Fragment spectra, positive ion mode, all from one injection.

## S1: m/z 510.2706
mz[67.0551]=5 (C5H7+)
mz[79.0550]=4 (C6H7+)
mz[81.0706]=6 (C6H9+)
mz[85.0292]=16 (C4H5O2+)
mz[91.0548]=9 (C7H7+)
mz[93.0706]=25 (C7H9+)
mz[97.0292]=5 (C5H5O2+)
mz[105.0704]=12 (C8H9+)
mz[107.0861]=5 (C8H11+)
mz[109.0652]=11 (C7H9O+)
mz[121.0653]=67 (C8H9O+)
mz[133.1014]=30 (C10H13+)
mz[147.1172]=15 (C11H15+)
mz[151.1121]=100 (C10H15O+)
mz[193.1224]=10 (C12H17O2+)
mz[331.1909]=68 (C20H27O4+ loss of C6H13NO5)
Best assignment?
Tentative composition C26H40NO9+. CE 27.5.

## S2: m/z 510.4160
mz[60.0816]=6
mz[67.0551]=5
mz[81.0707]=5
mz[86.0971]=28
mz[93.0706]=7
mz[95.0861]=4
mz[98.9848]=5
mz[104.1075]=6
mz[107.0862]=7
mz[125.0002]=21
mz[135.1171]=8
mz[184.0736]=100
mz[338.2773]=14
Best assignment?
Small ions: 135.1171 C10H15+, 107.0862 C8H11+, 104.1075 C5H14NO+, 93.0706 C7H9+, 86.0971 C5H12N+. CE 27.5.

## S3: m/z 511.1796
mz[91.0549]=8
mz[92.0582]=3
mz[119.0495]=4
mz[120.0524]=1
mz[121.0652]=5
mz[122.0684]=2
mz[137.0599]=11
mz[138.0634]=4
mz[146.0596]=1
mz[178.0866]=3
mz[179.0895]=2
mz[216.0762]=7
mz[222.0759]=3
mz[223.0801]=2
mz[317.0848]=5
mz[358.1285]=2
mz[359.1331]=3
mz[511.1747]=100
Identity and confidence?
Small ions: 121.0652 C8H9O+, 91.0549 C7H7+. CE 27.5.

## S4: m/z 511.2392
mz[67.0552]=14 (C5H7+)
mz[81.0707]=16 (C6H9+)
mz[84.0815]=9
mz[85.0292]=26 (C4H5O2+)
mz[91.0549]=22 (C7H7+)
mz[93.0704]=13 (C7H9+)
mz[95.0611]=21
mz[105.0704]=22 (C8H9+)
mz[107.0861]=31 (C8H11+)
mz[109.1017]=42 (C8H13+)
mz[112.1125]=7
mz[121.0650]=17 (C8H9O+)
mz[123.1172]=9 (C9H15+)
mz[133.1015]=95 (C10H13+)
mz[151.1120]=100 (C10H15O+)
mz[169.1225]=54 (C10H17O2+)
mz[187.1331]=45 (C10H19O3+)
mz[468.2132]=21
What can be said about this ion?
Likely formula C22H38O13 ([M+H]+, ion C22H39O13+). CE 27.5.

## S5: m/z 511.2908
mz[67.0551]=94 (C5H7+)
mz[71.0137]=23 (C3H3O2+)
mz[79.0550]=56 (C6H7+)
mz[81.0706]=100 (C6H9+)
mz[85.0291]=46 (C4H5O2+)
mz[91.0549]=36 (C7H7+)
mz[93.0706]=69 (C7H9+)
mz[95.0862]=83 (C7H11+)
mz[105.0704]=31 (C8H9+)
mz[107.0860]=40 (C8H11+)
mz[109.1017]=33 (C8H13+)
mz[119.0859]=23 (C9H11+)
mz[121.1016]=37 (C9H13+)
mz[135.1172]=26 (C10H15+)
mz[141.0185]=25 (C6H5O4+)
mz[261.2216]=41 (C18H29O+)
mz[335.2581]=43 (C21H35O3+ loss of C6H8O6)
mz[511.2903]=33 (C27H43O9+ (precursor))
What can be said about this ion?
Tentative composition C27H43O9+. CE 27.5.

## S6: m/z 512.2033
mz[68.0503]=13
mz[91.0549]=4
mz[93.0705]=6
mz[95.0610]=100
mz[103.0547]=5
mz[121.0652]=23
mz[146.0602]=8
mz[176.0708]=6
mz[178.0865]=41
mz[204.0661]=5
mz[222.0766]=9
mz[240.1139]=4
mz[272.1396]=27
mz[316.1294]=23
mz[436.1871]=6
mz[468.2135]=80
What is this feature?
Mass differences fit CO2 to 468.2135. Small ions: 121.0652 C8H9O+, 95.0610 C5H7N2+, 93.0705 C7H9+. Formula candidates: C26H30N3O8+ 0.33. CE 27.5.

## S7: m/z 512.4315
mz[57.0707]=17 (C4H9+)
mz[67.0549]=29 (C5H7+)
mz[69.0707]=15 (C5H9+)
mz[79.0547]=22 (C6H7+)
mz[81.0704]=42 (C6H9+)
mz[89.0601]=19
mz[91.0548]=25 (C7H7+)
mz[93.0706]=64 (C7H9+)
mz[95.0861]=31 (C7H11+)
mz[107.0860]=59 (C8H11+)
mz[109.1016]=16 (C8H13+)
mz[133.0857]=18
mz[135.1169]=100 (C10H15+)
mz[184.0734]=13 (C9H12O4+•)
mz[256.2633]=25 (C16H34NO+)
mz[279.2325]=31 (C18H31O2+)
mz[283.2642]=29 (C18H35O2+)
mz[327.2015]=14
Best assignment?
Tentative composition C30H58NO5+. CE 27.5.

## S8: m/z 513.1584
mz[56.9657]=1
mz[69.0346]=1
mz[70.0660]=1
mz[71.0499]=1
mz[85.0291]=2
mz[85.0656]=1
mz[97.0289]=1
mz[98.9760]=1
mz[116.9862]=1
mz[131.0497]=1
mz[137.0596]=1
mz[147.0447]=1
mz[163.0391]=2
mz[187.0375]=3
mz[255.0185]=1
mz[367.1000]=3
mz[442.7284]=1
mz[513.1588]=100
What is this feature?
Mass differences fit C6H10O4 to 367.1000. Small ions: 97.0289 C5H5O2+, 85.0291 C4H5O2+. CE 27.5.

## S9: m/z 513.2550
mz[69.0344]=17 (C4H5O+)
mz[71.0500]=42 (C4H7O+)
mz[81.0706]=43 (C6H9+)
mz[85.0291]=100 (C4H5O2+)
mz[93.0706]=16 (C7H9+)
mz[97.0289]=21 (C5H5O2+)
mz[107.0860]=17 (C8H11+)
mz[123.1172]=12 (C9H15+)
mz[127.0393]=20 (C6H7O3+)
mz[135.1169]=21 (C10H15+)
mz[145.0496]=31 (C6H9O4+)
mz[147.0441]=21 (C9H7O2+)
mz[151.1117]=16 (C10H15O+)
mz[153.1276]=93 (C10H17O+)
mz[169.1228]=30 (C10H17O2+)
mz[187.1331]=45 (C10H19O3+)
mz[205.1434]=25 (C10H21O4+)
mz[349.0757]=12
What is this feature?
Tentative composition C22H41O13+. CE 27.5.

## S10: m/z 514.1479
mz[91.0549]=25 (C7H7+)
mz[98.9848]=6 (H4O4P+)
mz[119.0496]=12 (C8H7O+)
mz[125.0001]=19 (C2H6O4P+)
mz[137.0598]=25 (C8H9O2+)
mz[144.0808]=5 (C10H10N+)
mz[146.0602]=5 (C9H8NO+)
mz[170.0604]=7 (C11H8NO+)
mz[172.0759]=15 (C11H10NO+)
mz[178.0864]=11 (C10H12NO2+)
mz[188.0707]=6 (C11H10NO2+)
mz[202.0865]=14 (C12H12NO2+)
mz[204.1021]=56 (C12H14NO2+)
mz[230.0812]=9 (C13H12NO3+)
mz[248.0920]=24 (C13H14NO4+)
mz[302.0787]=7 (C12H17NO6P+)
mz[346.0689]=31 (C13H17NO8P+ loss of C9H12O3)
mz[514.1478]=100 (C22H29NO11P+ (precursor))
Identity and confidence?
Tentative composition C22H29NO11P+. CE 27.5.
Chance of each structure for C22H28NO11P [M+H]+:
C#CC1(C)C2OP(=O)(OCC(CC(=O)OC(C)C)OC(C)=O)OCC2OC1N1C=CC(=O)CC1=O 31%
C#CC1(C)C2OP(=O)(OCCC(OC(C)=O)C(=O)OC(C)C)OCC2OC1N1C=CC(=O)CC1=O 14%
none of these 55%

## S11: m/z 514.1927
mz[55.0551]=8 (C4H7+)
mz[82.0659]=40 (C5H8N+)
mz[96.0814]=8 (C6H10N+)
mz[124.0761]=5 (C7H10NO+)
mz[128.0709]=100 (C6H10NO2+)
mz[142.0864]=6 (C7H12NO2+)
mz[170.0814]=10 (C8H12NO3+)
mz[296.1133]=7 (C14H18NO6+)
mz[314.1234]=8 (C14H20NO7+)
mz[332.1343]=12 (C14H22NO8+ loss of C9H10O4)
What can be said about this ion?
Tentative composition C23H32NO12+. CE 27.5.

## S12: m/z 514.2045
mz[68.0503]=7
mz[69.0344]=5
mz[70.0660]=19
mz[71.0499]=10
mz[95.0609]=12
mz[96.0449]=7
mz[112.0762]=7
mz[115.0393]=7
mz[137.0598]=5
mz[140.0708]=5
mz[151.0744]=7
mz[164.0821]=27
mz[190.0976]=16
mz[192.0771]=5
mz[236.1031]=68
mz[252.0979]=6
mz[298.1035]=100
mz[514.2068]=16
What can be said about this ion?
Small ions: 115.0393 C5H7O3+, 112.0762 C6H10NO+, 96.0449 C5H6NO+, 95.0609 C5H7N2+. CE 27.5.

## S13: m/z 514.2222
mz[76.0223]=53 (C2H6NS+)
mz[84.0451]=20 (C4H6NO+)
mz[86.0066]=21 (C3H4NS+)
mz[101.0062]=14 (C4H5OS+)
mz[116.0169]=19 (C4H6NOS+)
mz[143.0277]=24 (C5H7N2OS+)
mz[149.0963]=52 (C10H13O+)
mz[162.0221]=33 (C5H8NO3S+)
mz[179.0487]=100
mz[189.0330]=35
mz[189.1274]=19 (C13H17O+)
mz[207.1383]=74 (C13H19O2+)
mz[233.0591]=17 (C8H13N2O4S+)
mz[308.0912]=22 (C10H18N3O6S+)
mz[367.1693]=18 (C18H27N2O4S+ loss of C5H9NO4)
mz[385.1794]=15 (C18H29N2O5S+ loss of C5H7NO3)
mz[439.1901]=16 (C21H31N2O6S+ loss of C2H5NO2)
mz[514.2214]=23 (C23H36N3O8S+ (precursor))
Annotation?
Likely formula C23H35N3O8S ([M+H]+, ion C23H36N3O8S+). Class: Carboxylic acids and derivatives. CE 27.5.

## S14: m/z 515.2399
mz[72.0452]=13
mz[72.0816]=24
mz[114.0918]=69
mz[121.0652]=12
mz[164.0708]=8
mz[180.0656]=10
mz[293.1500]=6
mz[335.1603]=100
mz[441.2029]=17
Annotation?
Small ions: 121.0652 C8H9O+, 114.0918 C6H12NO+. CE 27.5.

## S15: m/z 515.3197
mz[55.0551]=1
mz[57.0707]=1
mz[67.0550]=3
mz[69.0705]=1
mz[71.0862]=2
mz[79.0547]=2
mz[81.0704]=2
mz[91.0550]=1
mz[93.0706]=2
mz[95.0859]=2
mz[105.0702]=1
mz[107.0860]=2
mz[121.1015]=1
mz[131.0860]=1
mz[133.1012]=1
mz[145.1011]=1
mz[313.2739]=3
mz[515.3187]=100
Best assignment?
Small ions: 145.1011 C11H13+, 133.1012 C10H13+, 131.0860 C10H11+, 121.1015 C9H13+, 107.0860 C8H11+, 105.0702 C8H9+, 95.0859 C7H11+, 93.0706 C7H9+, 91.0550 C7H7+, 81.0704 C6H9+, 79.0547 C6H7+, 71.0862 C5H11+, 69.0705 C5H9+. CE 27.5.

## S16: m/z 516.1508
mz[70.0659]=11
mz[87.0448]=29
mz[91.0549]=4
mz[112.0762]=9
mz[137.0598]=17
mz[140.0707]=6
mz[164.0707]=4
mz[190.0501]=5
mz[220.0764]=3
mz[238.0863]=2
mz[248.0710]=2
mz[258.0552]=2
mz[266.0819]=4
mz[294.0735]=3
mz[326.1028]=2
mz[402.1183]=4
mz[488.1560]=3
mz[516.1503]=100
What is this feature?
Mass differences fit CO to 488.1560. Small ions: 140.0707 C7H10NO2+, 112.0762 C6H10NO+, 91.0549 C7H7+, 87.0448 C4H7O2+. CE 27.5.

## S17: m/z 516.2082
mz[70.0660]=100 (C4H8N+)
mz[109.0288]=6 (C6H5O2+)
mz[112.0761]=93 (C6H10NO+)
mz[116.0710]=4 (C5H10NO2+)
mz[127.0392]=5 (C6H7O3+)
mz[140.0707]=49 (C7H10NO2+)
mz[158.0815]=26 (C7H12NO3+)
mz[266.1038]=5 (C13H16NO5+)
mz[284.1133]=17 (C13H18NO6+)
mz[302.1236]=25 (C13H20NO7+)
What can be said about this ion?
Tentative composition C23H34NO12+. CE 27.5.

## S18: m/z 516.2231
mz[69.0707]=4 (C5H9+)
mz[121.0650]=13 (C8H9O+)
mz[166.0500]=4 (C8H8NO3+)
mz[180.0656]=43 (C9H10NO3+)
mz[280.1182]=8 (C14H18NO5+)
mz[294.1335]=75 (C15H20NO5+)
mz[336.1440]=100 (C17H22NO6+ loss of C10H12O3)
mz[442.1862]=13 (C24H28NO7+ loss of C3H6O2)
Identity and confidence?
Likely formula C27H33NO9 ([M+H]+, ion C27H34NO9+). CE 27.5.

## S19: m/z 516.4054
mz[62.0610]=37 (C2H8NO+)
mz[81.0707]=19 (C6H9+)
mz[93.0706]=13 (C7H9+)
mz[95.0863]=29 (C7H11+)
mz[105.0704]=16 (C8H9+)
mz[107.0861]=22 (C8H11+)
mz[109.1017]=20 (C8H13+)
mz[119.0859]=24 (C9H11+)
mz[121.1015]=19 (C9H13+)
mz[123.1172]=21 (C9H15+)
mz[133.1016]=20 (C10H13+)
mz[135.1171]=20 (C10H15+)
mz[159.1170]=13 (C12H15+)
mz[161.1324]=14 (C12H17+)
mz[229.1953]=15 (C17H25+)
mz[409.3475]=15 (C29H45O+ loss of C3H9NO3)
mz[498.3946]=100 (C32H52NO3+ loss of H2O)
mz[516.4059]=68 (C32H54NO4+ (precursor))
Which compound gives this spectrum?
Likely formula C32H53NO4 ([M+H]+, ion C32H54NO4+). CE 27.5.

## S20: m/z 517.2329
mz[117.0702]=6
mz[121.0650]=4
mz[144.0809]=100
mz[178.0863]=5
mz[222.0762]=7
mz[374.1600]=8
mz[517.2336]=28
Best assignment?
Small ions: 144.0809 C10H10N+, 117.0702 C9H9+. Formula candidates: C30H33N2O6+ 0.18. CE 27.5.

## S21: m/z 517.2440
mz[91.0549]=7 (C7H7+)
mz[119.0496]=16 (C8H7O+)
mz[121.0651]=5 (C8H9O+)
mz[133.1014]=15 (C10H13+)
mz[137.0962]=8 (C9H13O+)
mz[147.0442]=100 (C9H7O2+)
mz[165.0549]=5 (C9H9O3+)
mz[191.1432]=7 (C13H19O+)
mz[309.0974]=6 (C15H17O7+)
What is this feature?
Likely formula C28H36O9 ([M+H]+, ion C28H37O9+). CE 27.5.

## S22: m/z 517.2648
mz[72.0452]=25
mz[85.0292]=10 (C4H5O2+)
mz[107.0860]=10 (C8H11+)
mz[121.0651]=16 (C8H9O+)
mz[133.1014]=100 (C10H13+)
mz[135.0806]=11 (C9H11O+)
mz[137.0963]=53 (C9H13O+)
mz[144.0656]=19
mz[149.1325]=13 (C11H17+)
mz[180.0656]=43
mz[191.1431]=61 (C13H19O+)
mz[206.0813]=9
mz[209.1539]=31 (C13H21O2+)
mz[251.1026]=28
mz[278.0663]=11
mz[295.0925]=8
mz[337.1031]=82
mz[443.1444]=11
Identity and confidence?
Likely formula C25H40O11 ([M+H]+, ion C25H41O11+). Class: Fatty Acyls. CE 27.5.
Chance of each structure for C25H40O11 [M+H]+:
Eriojaposide B, CC1=CC(=O)CC(C)(C)C1C=CC(C)OC1OC(COC2OC(C)C(O)C(O)C2O)C(O)C(O)C1O 15%
Gusanlungionoside A, CC1=CC(=O)CC(C)(C)C1C=CC(C)OC1OC(CO)C(O)C(O)C1OC1OC(C)C(O)C(O)C1O 6%
none of these 79%

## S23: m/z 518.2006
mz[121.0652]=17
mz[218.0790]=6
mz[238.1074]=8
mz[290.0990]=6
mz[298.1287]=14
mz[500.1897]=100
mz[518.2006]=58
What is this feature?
Mass differences fit H2O to 500.1897. Formula candidates: C24H33NNaO10+ 0.58. Top candidate: [M+Na]+ of C24H33NO10. Under C24H33NNaO10+: assigned ions: 500.1897 C24H31NNaO9+, 298.1287 C14H20NO6+, 238.1074 C12H16NO4+, 218.0790 C10H13NNaO3+, 121.0652 C8H9O+. CE 27.5.

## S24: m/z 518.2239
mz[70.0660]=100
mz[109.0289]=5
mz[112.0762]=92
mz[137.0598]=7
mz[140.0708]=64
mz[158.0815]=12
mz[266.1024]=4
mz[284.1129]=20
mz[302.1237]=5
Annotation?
Small ions: 158.0815 C7H12NO3+, 140.0708 C7H10NO2+, 112.0762 C6H10NO+. CE 27.5.

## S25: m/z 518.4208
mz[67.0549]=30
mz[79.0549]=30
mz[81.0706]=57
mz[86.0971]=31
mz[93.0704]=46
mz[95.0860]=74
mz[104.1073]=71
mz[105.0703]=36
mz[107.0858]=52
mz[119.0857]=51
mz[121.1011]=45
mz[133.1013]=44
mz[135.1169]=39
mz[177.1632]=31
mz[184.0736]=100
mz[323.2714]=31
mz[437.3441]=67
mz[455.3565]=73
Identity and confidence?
Small ions: 135.1169 C10H15+, 133.1013 C10H13+, 121.1011 C9H13+, 119.0857 C9H11+, 107.0858 C8H11+, 105.0703 C8H9+, 104.1073 C5H14NO+, 95.0860 C7H11+, 93.0704 C7H9+, 86.0971 C5H12N+, 81.0706 C6H9+, 79.0549 C6H7+, 67.0549 C5H7+. CE 27.5.

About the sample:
Source given for the study: Osmanthus fragrans
Acquired on: Q Exactive
Study: Reference metabolome of Osmanthus fragrans, several tissues, redundant spectra removed
